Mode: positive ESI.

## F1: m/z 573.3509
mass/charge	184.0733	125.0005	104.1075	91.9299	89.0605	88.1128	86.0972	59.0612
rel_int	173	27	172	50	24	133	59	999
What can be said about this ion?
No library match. No confident formula. Fragments with one fitting formula: 104.1075 C5H14NO+, 88.1128 C5H14N+, 86.0972 C5H12N+, 59.0612 C2H7N2+. Commonly read as 104.1075 (choline), though other structures fit. It comes off at 4.0 min.

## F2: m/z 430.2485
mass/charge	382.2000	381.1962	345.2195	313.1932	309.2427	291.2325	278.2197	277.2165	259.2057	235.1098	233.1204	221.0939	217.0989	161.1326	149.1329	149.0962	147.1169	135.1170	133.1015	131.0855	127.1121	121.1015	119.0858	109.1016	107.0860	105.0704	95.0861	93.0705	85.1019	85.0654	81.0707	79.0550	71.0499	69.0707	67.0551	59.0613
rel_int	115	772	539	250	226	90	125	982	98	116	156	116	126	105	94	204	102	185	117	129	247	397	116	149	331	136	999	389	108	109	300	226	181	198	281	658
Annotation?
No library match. Formula candidates: C27H32N3O2+ (96% of fragment height). Fragments with one fitting formula: 149.1329 C11H17+, 147.1169 C11H15+, 135.1170 C10H15+, 133.1015 C10H13+, 131.0855 C10H11+, 121.1015 C9H13+, 119.0858 C9H11+, 109.1016 C8H13+, 107.0860 C8H11+, 105.0704 C8H9+, 95.0861 C7H11+, 93.0705 C7H9+, 85.1019 C6H13+, 81.0707 C6H9+, 79.0550 C6H7+, 69.0707 C5H9+, 67.0551 C5H7+, 59.0613 C2H7N2+. It comes off at 4.0 min.

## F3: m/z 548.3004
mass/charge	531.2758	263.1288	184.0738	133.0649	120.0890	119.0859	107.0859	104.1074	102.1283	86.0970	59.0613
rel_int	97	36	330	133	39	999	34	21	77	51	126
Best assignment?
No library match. No confident formula. Fragments with one fitting formula: 119.0859 C9H11+, 102.1283 C6H16N+, 86.0970 C5H12N+, 59.0613 C2H7N2+. It comes off at 4.0 min.

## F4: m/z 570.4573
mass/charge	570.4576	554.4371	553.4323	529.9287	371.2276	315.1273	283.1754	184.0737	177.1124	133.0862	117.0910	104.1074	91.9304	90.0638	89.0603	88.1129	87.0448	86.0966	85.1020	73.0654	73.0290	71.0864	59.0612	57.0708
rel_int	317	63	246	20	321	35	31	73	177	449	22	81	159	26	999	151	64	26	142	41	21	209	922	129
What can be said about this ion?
Ion formula probably C29H64NO9+. It comes off at 4.0 min.
Ranked candidates for C29H60O9 [M+NH4]+: CCCCCCCCCCCC(C)OCCOCCOCCOCCOCCOCCOCCOCCO (0.16); CCCCCCCCCCCCCOCCOCCOCCOCCOCCOCCOCCOCCO (0.16); none of these (0.68)
Fragment ions: m/z 570.4576 precursor; m/z 553.4323 C29H61O9+ (NH3 lost); m/z 371.2276 C16H35O9+; m/z 177.1124 C8H17O4+; m/z 133.0862 C6H13O3+; m/z 89.0603 C4H9O2+; m/z 87.0448 C4H7O2+; m/z 85.1020 C6H13+; m/z 73.0654 C4H9O+; m/z 71.0864 C5H11+; m/z 57.0708 C4H9+

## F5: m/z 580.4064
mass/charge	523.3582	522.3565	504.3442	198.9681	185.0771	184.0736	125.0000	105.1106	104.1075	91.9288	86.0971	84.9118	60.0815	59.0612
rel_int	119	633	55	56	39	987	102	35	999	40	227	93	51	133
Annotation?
Ion formula probably C28H59N3O7P+. Class: Glycerophospholipids. It comes off at 4.0 min.
Fragment ions: m/z 522.3565 C26H53NO7P+ (C2H6N2 lost); m/z 504.3442 C26H51NO6P+ (C2H8N2O lost); m/z 125.0000 C2H6O4P+; m/z 104.1075 C5H14NO+; m/z 86.0971 C5H12N+; m/z 60.0815 C3H10N+; m/z 59.0612 C2H7N2+

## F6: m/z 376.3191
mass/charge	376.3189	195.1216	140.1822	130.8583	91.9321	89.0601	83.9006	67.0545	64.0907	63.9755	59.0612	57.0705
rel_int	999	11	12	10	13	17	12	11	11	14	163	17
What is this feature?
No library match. No confident formula. Fragments with one fitting formula: 89.0601 C4H9O2+, 67.0545 C5H7+, 59.0612 C2H7N2+, 57.0705 C4H9+. It comes off at 4.1 min.

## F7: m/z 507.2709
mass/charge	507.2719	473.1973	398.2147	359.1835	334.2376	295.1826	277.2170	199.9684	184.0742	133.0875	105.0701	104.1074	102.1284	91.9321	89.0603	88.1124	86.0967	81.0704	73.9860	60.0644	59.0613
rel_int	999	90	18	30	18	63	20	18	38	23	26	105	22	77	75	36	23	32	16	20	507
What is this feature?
Ion formula probably C29H40NaO6+. This ion alone may not settle the call. It comes off at 4.0 min.

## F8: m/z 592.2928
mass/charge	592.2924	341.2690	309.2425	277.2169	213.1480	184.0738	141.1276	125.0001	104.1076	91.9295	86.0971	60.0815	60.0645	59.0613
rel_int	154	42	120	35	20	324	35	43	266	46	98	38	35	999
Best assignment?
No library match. No confident formula. Fragments with one fitting formula: 104.1076 C5H14NO+, 86.0971 C5H12N+, 59.0613 C2H7N2+. Commonly read as 104.1076 (choline), though other structures fit. It comes off at 4.0 min.

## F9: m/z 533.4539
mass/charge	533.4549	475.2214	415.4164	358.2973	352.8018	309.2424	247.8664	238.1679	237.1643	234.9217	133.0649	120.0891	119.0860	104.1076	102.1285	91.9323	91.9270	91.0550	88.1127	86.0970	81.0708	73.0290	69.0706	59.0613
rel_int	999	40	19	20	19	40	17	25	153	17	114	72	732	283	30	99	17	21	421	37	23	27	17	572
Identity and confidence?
Composition C32H62NaO4+; not identified further. This ion alone may not settle the call. It comes off at 4.1 min.

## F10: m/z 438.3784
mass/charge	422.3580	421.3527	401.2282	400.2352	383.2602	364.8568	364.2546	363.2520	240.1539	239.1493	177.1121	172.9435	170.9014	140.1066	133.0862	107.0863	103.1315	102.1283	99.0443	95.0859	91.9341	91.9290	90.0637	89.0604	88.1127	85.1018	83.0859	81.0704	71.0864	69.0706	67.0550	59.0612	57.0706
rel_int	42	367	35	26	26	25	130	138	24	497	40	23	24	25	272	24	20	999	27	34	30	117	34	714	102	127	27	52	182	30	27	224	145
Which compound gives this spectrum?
Ion formula probably C23H52NO6+. Class: Organooxygen compounds. It comes off at 4.0 min.
Fragment ions: m/z 421.3527 C23H49O6+ (NH3 lost); m/z 239.1493 C10H23O6+; m/z 85.1018 C6H13+; m/z 81.0704 C6H9+; m/z 71.0864 C5H11+; m/z 57.0706 C4H9+

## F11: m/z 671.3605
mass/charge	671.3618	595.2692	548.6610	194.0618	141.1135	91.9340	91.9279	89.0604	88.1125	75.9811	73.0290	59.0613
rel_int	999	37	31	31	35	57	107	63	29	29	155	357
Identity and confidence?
Ion formula probably C33H57N2O8P2+. This ion alone may not settle the call. It comes off at 4.0 min.
Fragment ions: m/z 671.3618 precursor; m/z 194.0618 C13H8NO+; m/z 88.1125 C5H14N+; m/z 73.0290 C3H5O2+; m/z 59.0613 C2H7N2+

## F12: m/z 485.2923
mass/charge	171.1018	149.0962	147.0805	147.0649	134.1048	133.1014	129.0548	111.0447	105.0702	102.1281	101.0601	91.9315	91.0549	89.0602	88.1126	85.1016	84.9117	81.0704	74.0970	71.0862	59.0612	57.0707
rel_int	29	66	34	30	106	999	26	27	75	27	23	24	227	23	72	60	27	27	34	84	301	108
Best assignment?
[M+H]+ of C29H40O6, probably CCCc1ccc(C2OC(C(O)CO)C3OC(c4ccc(CCC)cc4)OC(CCC)C3O2)cc1. Class: Benzene and substituted derivatives. It comes off at 4.0 min.
Ranked candidates for C29H40O6 [M+H]+: CCCc1ccc(C2OC(C(O)CO)C3OC(c4ccc(CCC)cc4)OC(CCC)C3O2)cc1 (0.74); none of these (0.26)
Fragment ions: m/z 149.0962 C10H13O+; m/z 133.1014 C10H13+; m/z 105.0702 C8H9+; m/z 91.0549 C7H7+ benzyl/tropylium; m/z 85.1016 C6H13+; m/z 71.0862 C5H11+; m/z 57.0707 C4H9+

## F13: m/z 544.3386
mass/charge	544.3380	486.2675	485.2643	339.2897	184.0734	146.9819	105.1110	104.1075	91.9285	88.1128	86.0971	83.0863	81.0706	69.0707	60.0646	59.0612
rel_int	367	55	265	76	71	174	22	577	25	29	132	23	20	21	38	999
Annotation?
Ion formula probably C26H52NNaO7P+. Class: Glycerophospholipids. It comes off at 4.0 min.
Fragment ions: m/z 544.3380 precursor; m/z 485.2643 C23H43NaO7P+ (C3H9N lost); m/z 146.9819 C2H5NaO4P+; m/z 104.1075 C5H14NO+; m/z 86.0971 C5H12N+

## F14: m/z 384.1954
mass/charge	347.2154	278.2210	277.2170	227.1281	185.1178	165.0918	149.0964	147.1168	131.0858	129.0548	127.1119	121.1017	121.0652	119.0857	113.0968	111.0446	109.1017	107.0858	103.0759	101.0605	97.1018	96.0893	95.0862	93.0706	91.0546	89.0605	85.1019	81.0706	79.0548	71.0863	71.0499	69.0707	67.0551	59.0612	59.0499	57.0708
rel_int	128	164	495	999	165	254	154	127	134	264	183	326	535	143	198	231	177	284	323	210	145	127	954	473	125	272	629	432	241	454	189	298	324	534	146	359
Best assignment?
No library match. Formula candidates: C18H30N3O4S+ (100% of fragment height). Fragments with one fitting formula: 131.0858 C10H11+, 121.1017 C9H13+, 119.0857 C9H11+, 109.1017 C8H13+, 107.0858 C8H11+, 97.1018 C7H13+, 95.0862 C7H11+, 93.0706 C7H9+, 91.0546 C7H7+, 89.0605 C4H9O2+, 85.1019 C6H13+, 81.0706 C6H9+, 79.0548 C6H7+, 71.0863 C5H11+, 69.0707 C5H9+, 67.0551 C5H7+, 59.0612 C2H7N2+, 59.0499 C3H7O+, 57.0708 C4H9+. Commonly read as 89.0605 (polyethylene glycol unit), though other structures fit. It comes off at 4.0 min.

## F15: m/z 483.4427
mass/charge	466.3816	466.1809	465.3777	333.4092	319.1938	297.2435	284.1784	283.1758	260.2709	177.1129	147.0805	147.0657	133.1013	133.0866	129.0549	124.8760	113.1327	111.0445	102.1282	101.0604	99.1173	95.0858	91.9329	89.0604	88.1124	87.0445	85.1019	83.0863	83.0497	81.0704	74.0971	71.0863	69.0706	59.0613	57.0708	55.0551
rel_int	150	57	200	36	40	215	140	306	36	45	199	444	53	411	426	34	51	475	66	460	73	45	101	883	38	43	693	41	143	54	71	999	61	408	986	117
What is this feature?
Ion C30H59O4+, likely [M+H]+ of C30H58O4; structure open. Class: Fatty Acyls. It comes off at 4.1 min.
Ranked candidates for C30H58O4 [M+H]+: bis(10-methylundecyl) hexanedioate, CC(C)CCCCCCCCCOC(=O)CCCCC(=O)OCCCCCCCCCC(C)C (0.07); didodecyl hexanedioate, CCCCCCCCCCCCOC(=O)CCCCC(=O)OCCCCCCCCCCCC (0.04); none of these (0.89)
Fragment ions: m/z 297.2435 C18H33O3+; m/z 147.0805 C10H11O+; m/z 147.0657 C6H11O4+; m/z 133.1013 C10H13+; m/z 129.0549 C6H9O3+; m/z 113.1327 C8H17+; m/z 111.0445 C6H7O2+; m/z 101.0604 C5H9O2+; m/z 99.1173 C7H15+; m/z 95.0858 C7H11+; m/z 87.0445 C4H7O2+; m/z 85.1019 C6H13+; m/z 83.0863 C6H11+; m/z 83.0497 C5H7O+; m/z 81.0704 C6H9+; m/z 71.0863 C5H11+; m/z 69.0706 C5H9+; m/z 57.0708 C4H9+; m/z 55.0551 C4H7+

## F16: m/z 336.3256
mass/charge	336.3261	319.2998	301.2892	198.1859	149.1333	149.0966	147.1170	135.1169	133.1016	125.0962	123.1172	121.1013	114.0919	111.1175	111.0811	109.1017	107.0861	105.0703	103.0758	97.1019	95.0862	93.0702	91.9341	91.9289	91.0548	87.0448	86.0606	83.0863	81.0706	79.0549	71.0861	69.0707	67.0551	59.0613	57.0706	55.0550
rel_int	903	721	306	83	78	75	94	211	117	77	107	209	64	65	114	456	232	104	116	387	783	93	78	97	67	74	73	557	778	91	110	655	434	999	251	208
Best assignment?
Composition C22H42NO+; not identified further. A better scan would help confirm this. It comes off at 4.0 min.
Fragment ions: m/z 336.3261 precursor; m/z 319.2998 C22H39O+ (NH3 lost); m/z 301.2892 C22H37+ (H2O + NH3 lost); m/z 198.1859 C12H24NO+; m/z 149.1333 C11H17+; m/z 149.0966 C10H13O+; m/z 147.1170 C11H15+; m/z 135.1169 C10H15+; m/z 133.1016 C10H13+; m/z 125.0962 C8H13O+; m/z 123.1172 C9H15+; m/z 121.1013 C9H13+; m/z 114.0919 C6H12NO+; m/z 111.1175 C8H15+; m/z 111.0811 C7H11O+; m/z 109.1017 C8H13+; m/z 107.0861 C8H11+; m/z 105.0703 C8H9+; m/z 97.1019 C7H13+; m/z 95.0862 C7H11+; m/z 93.0702 C7H9+; m/z 91.0548 C7H7+; m/z 86.0606 C4H8NO+; m/z 83.0863 C6H11+; m/z 81.0706 C6H9+; m/z 79.0549 C6H7+; m/z 71.0861 C5H11+; m/z 69.0707 C5H9+; m/z 67.0551 C5H7+; m/z 57.0706 C4H9+; m/z 55.0550 C4H7+

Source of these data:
Sample origin: Homo sapiens
MS platform: Q-Exactive
Preparation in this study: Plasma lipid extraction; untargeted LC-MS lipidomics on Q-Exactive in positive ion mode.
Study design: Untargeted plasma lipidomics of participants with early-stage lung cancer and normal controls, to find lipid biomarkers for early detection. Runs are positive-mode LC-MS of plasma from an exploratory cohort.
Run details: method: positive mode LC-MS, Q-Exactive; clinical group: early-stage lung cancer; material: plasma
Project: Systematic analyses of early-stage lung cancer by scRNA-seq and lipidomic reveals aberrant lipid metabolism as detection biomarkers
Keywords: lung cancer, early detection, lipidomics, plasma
